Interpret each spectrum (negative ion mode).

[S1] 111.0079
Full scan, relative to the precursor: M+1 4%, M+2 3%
57.943 [5] 67.018 [25] [C4H3O- loss of CO2] 68.072 [5] 80.915 [5] 111.008 [100] [precursor]
Annotation: Likely formula C5H4O3 ([M-H]-, ion C5H3O3-). RT = 174 s CE 57.
Possible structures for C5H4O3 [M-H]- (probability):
3-Furoic acid, O=C(O)c1ccoc1 0.36
2-Furoic acid, O=C(O)c1ccco1 0.07
Itaconic anhydride, C=C1CC(=O)OC1=O 0.03
none of these 0.54

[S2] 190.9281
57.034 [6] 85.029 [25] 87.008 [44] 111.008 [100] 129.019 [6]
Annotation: Reads as inorganic or metal-containing ion. This scan alone may not settle the call. The spectrum may be mixed. RT = 186 s CE 57.

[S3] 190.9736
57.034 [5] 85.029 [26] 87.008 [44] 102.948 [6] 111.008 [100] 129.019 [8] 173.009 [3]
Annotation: Losses from the precursor: HPO3 to 111.008. Candidate ion formulas, none certain: C5H4O6P- 0.36. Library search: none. The spectrum may be mixed. RT = 190 s CE 57.

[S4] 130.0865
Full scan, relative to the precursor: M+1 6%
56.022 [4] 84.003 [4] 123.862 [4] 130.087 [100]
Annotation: Best ion formula, uncertain: C6H12NO2-. May be an in-source fragment. RT = 171 s CE 57.

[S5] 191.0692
57.034 [6] [C3H5O-] 85.029 [25] [C4H5O2-] 87.008 [42] [C3H3O3-] 111.008 [100] [C5H3O3- loss of CH8N2O2] 129.018 [6] [C5H5O4- loss of CH6N2O]
Annotation: Best ion formula, uncertain: C6H11N2O5-. This scan alone may not settle the call. The spectrum may be mixed. RT = 166 s CE 57.

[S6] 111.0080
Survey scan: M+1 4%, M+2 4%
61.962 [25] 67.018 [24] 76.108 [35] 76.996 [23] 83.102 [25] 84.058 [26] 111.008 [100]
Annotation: Best ion formula, uncertain: C5H3O3-. Some main peaks are unassigned, so the spectrum may be mixed. RT = 184 s CE 57.

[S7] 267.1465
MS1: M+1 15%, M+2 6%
73.040 [10] [C2H5N2O-] 80.037 [12] 81.045 [16] [C4H5N2-] 93.045 [11] [C5H5N2-] 108.056 [9] [C5H6N3-] 130.087 [42] [C6H12NO2-] 141.102 [6] [C7H13N2O-] 206.130 [13] [C11H16N3O- loss of CH3NO2] 223.156 [16] [C11H19N4O- loss of CO2] 267.146 [100] [precursor]
Annotation: Tentatively Histidinyl-Leucine, CC(C)CC(NC(=O)C(N)Cc1c[nH]cn1)C(=O)O or a related isomer (C12H20N4O3, [M-H]-). Likely class: Carboxylic acids and derivatives. RT = 162 s CE 57.
Possible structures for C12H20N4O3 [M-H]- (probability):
Histidinyl-Leucine, CC(C)CC(NC(=O)C(N)Cc1c[nH]cn1)C(=O)O 0.26
Histidinyl-Isoleucine, CCC(C)C(NC(=O)C(N)Cc1c[nH]cn1)C(=O)O 0.16
none of these 0.58

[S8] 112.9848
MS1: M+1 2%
68.995 [100] [CF3- loss of CO2] 95.024 [4] 96.008 [3] 112.985 [4] [precursor]
Annotation: Tentatively Trifluoroacetic acid, O=C(O)C(F)(F)F (C2HF3O2, [M-H]-). RT = 169 s CE 57.
Possible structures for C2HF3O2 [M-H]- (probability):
Trifluoroacetic acid, O=C(O)C(F)(F)F 0.60
none of these 0.40

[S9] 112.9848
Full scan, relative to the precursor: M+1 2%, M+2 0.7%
68.995 [100] [CF3- loss of CO2] 79.957 [13] 112.985 [4] [precursor]
Annotation: Tentatively Trifluoroacetic acid, O=C(O)C(F)(F)F (C2HF3O2, [M-H]-). RT = 186 s CE 57.
Possible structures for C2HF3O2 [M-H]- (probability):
Trifluoroacetic acid, O=C(O)C(F)(F)F 0.60
none of these 0.40

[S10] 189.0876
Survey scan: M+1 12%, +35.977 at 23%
57.935 [4] 74.024 [11] [C2H4NO2-] 84.045 [6] [C4H6NO-] 88.039 [4] [C3H6NO2-] 95.946 [4] 97.040 [7] [C4H5N2O- loss of C3H8O3] 101.071 [30] [C4H9N2O- loss of C3H4O3] 127.051 [11] [C5H7N2O2- loss of C2H6O2] 145.061 [100] [C5H9N2O3- loss of C2H4O] 189.088 [19] [precursor]
Annotation: Tentatively alanyl-threonine, CC(N)C(=O)NC(C(=O)O)C(C)O or a related isomer (C7H14N2O4, [M-H]-). RT = 170 s CE 57.
Possible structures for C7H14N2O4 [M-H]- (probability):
alanyl-threonine, CC(N)C(=O)NC(C(=O)O)C(C)O 0.67
none of these 0.33

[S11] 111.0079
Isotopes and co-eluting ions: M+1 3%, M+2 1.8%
67.018 [26] [C4H3O- loss of CO2] 69.924 [4] 111.008 [100] [precursor]
Annotation: Likely formula C5H4O3 ([M-H]-, ion C5H3O3-). This scan alone may not settle the call. RT = 169 s CE 57.
Possible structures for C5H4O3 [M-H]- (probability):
3-Furoic acid, O=C(O)c1ccoc1 0.32
2-Furoic acid, O=C(O)c1ccco1 0.06
4-hydroxy-5-methylidenefuran-2-one, C=C1OC(=O)C=C1O 0.04
none of these 0.58

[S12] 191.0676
57.034 [6] [C3H5O-] 85.029 [24] [C4H5O2-] 87.008 [44] [C3H3O3-] 102.948 [4] 111.008 [100] [C5H3O3- loss of CH8N2O2] 129.019 [8] [C5H5O4- loss of CH6N2O]
Annotation: Best ion formula, uncertain: C6H11N2O5-. The spectrum may be mixed. RT = 188 s CE 57.

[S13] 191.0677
57.034 [6] [C3H5O-] 85.029 [25] [C4H5O2-] 87.008 [43] [C3H3O3-] 111.008 [100] [C5H3O3- loss of CH8N2O2] 129.018 [7] [C5H5O4- loss of CH6N2O]
Annotation: Best ion formula, uncertain: C6H11N2O5-. The spectrum may be mixed. RT = 170 s CE 57.

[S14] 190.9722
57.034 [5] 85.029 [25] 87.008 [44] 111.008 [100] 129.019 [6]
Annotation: No confident formula. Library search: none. The spectrum may be mixed. RT = 185 s CE 57.

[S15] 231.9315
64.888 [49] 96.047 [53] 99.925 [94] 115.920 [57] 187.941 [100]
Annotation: Reads as inorganic or metal-containing ion. RT = 186 s CE 57.

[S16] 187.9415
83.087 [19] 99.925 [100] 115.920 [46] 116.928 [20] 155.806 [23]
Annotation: Reads as inorganic or metal-containing ion. RT = 191 s CE 57.

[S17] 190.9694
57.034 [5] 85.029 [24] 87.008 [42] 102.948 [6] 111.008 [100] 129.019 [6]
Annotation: No confident formula. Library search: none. The spectrum may be mixed. RT = 190 s CE 57.

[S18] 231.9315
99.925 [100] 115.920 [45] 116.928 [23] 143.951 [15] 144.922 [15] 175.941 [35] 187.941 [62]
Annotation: Reads as inorganic or metal-containing ion. RT = 167 s CE 57.

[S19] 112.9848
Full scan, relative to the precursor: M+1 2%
68.995 [100] [CF3- loss of CO2] 112.985 [6] [precursor]
Annotation: [M-H]- of C2HF3O2, probably Trifluoroacetic acid, O=C(O)C(F)(F)F. RT = 191 s CE 57.
Possible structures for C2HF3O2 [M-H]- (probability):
Trifluoroacetic acid, O=C(O)C(F)(F)F 0.81
none of these 0.19

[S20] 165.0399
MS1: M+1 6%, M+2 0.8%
59.013 [9] [C2H3O2- acetate or sugar cross-ring ion] 71.013 [6] [C3H3O2- loss of C2H6O4] 72.992 [9] [C2HO3- loss of C3H8O3] 75.008 [100] [C2H3O3- loss of C3H6O3] 85.029 [3] 87.008 [5] [C3H3O3- loss of C2H6O3] 99.008 [4] 129.018 [11] [C5H5O4- loss of 2 H2O] 147.028 [8] [C5H7O5- loss of H2O] 165.040 [66] [precursor]
Annotation: [M-H]- of C5H10O6, probably Xylonic acid, O=C(O)C(O)C(O)C(O)CO. RT = 165 s CE 57.
Possible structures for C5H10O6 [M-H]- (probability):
Xylonic acid, O=C(O)C(O)C(O)C(O)CO 0.78
none of these 0.22

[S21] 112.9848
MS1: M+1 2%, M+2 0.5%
68.995 [100] [CF3- loss of CO2] 112.985 [4] [precursor]
Annotation: Tentatively Trifluoroacetic acid, O=C(O)C(F)(F)F (C2HF3O2, [M-H]-). RT = 182 s CE 57.
Possible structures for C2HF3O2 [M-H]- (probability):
Trifluoroacetic acid, O=C(O)C(F)(F)F 0.54
none of these 0.46

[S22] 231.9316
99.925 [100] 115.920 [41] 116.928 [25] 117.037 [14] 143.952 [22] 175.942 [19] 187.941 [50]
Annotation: Reads as inorganic or metal-containing ion. RT = 190 s CE 57.

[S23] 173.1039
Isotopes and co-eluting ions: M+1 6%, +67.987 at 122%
85.029 [3] 111.008 [35] 131.082 [100] [C5H11N2O2- loss of CH2N2] 173.104 [10] [precursor]
Annotation: Tentatively Arginine, NC(N)=NCCCC(N)C(=O)O (C6H14N4O2, [M-H]-). RT = 181 s CE 57.
Possible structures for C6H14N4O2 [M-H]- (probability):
Arginine, NC(N)=NCCCC(N)C(=O)O 0.66
none of these 0.34

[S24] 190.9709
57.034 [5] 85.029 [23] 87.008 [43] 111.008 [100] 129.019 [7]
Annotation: No confident formula. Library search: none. The spectrum may be mixed. RT = 163 s CE 57.

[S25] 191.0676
57.034 [5] [C3H5O-] 85.029 [25] [C4H5O2-] 87.008 [43] [C3H3O3-] 111.008 [100] [C5H3O3- loss of CH8N2O2] 129.018 [7] [C5H5O4- loss of CH6N2O]
Annotation: Best ion formula, uncertain: C6H11N2O5-. The spectrum may be mixed. RT = 184 s CE 57.

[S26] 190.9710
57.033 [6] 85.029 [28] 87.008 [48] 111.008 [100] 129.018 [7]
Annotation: No confident formula. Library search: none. The spectrum may be mixed. RT = 176 s CE 57.

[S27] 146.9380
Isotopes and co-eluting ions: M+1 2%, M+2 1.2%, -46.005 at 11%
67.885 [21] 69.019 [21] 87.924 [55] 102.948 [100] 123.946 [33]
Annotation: Likely iron adduct ion: FeC2H3O4-. RT = 191 s CE 57.

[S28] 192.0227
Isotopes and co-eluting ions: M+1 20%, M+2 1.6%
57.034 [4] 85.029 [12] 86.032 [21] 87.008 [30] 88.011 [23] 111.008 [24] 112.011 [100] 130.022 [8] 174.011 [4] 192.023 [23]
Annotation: Ion formula C6H7O7-; adduct and structure open. What was isolated is the M+1 isotope of that ion. RT = 189 s CE 57.

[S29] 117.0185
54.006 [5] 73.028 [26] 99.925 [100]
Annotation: Best ion formula, uncertain: C4H5O4-. The spectrum may be mixed. RT = 187 s CE 57.

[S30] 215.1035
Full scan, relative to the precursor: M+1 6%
74.024 [9] [C2H4NO2-] 99.055 [5] [C4H7N2O-] 125.071 [7] [C6H9N2O- loss of C3H6O3] 127.087 [16] [C6H11N2O- loss of C3H4O3] 153.066 [11] [C7H9N2O2- loss of C2H6O2] 171.077 [100] [C7H11N2O3- loss of C2H4O] 185.057 [5] [C7H9N2O4- loss of C2H6] 215.103 [35] [precursor]
Annotation: Likely prolylthreonine, CC(O)C(NC(=O)C1CCCN1)C(=O)O or a close isomer (C9H16N2O4, [M-H]-). RT = 162 s CE 57.
Possible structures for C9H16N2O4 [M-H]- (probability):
prolylthreonine, CC(O)C(NC(=O)C1CCCN1)C(=O)O 0.74
none of these 0.26

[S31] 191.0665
57.034 [6] [C3H5O-] 85.029 [26] [C4H5O2-] 87.008 [45] [C3H3O3-] 111.008 [100] [C5H3O3- loss of CH8N2O2] 129.018 [5] [C5H5O4- loss of CH6N2O]
Annotation: Best ion formula, uncertain: C6H11N2O5-. The spectrum may be mixed. RT = 176 s CE 57.

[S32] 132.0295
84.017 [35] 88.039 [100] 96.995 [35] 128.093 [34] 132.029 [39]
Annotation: Likely formula C4H7NO4 ([M-H]-, ion C4H6NO4-). RT = 187 s CE 57.

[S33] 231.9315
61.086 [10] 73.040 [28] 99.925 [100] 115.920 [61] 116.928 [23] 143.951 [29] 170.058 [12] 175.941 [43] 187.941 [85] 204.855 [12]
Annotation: Reads as inorganic or metal-containing ion. RT = 176 s CE 57.

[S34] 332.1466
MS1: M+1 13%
74.024 [22] [C2H4NO2-] 104.035 [55] [C3H6NO3-] 107.941 [21] 116.071 [23] [C5H10NO2-] 128.035 [47] [C5H6NO3-] 153.066 [27] [C7H9N2O2-] 227.103 [23] [C10H15N2O4-] 270.147 [50] [C12H20N3O4- loss of CH2O3] 314.138 [33] 332.147 [100] [precursor]
Annotation: Likely Val-Glu-Ser, CC(C)C(N)C(=O)NC(CCC(=O)O)C(=O)NC(CO)C(=O)O or a close isomer (C13H23N3O7, [M-H]-). RT = 171 s CE 57.
Possible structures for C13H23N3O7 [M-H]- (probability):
Val-Glu-Ser, CC(C)C(N)C(=O)NC(CCC(=O)O)C(=O)NC(CO)C(=O)O 0.71
none of these 0.29

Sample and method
Acquired on: Thermo Q Exactive HF hybrid Orbitrap
Run details: dose: 20 µM; material: bacterial growth medium; run type: medium control; medium: Brain Heart Infusion; treatment: Trihexyphenidylhydrochloride; sample source: bacterial growth media
Data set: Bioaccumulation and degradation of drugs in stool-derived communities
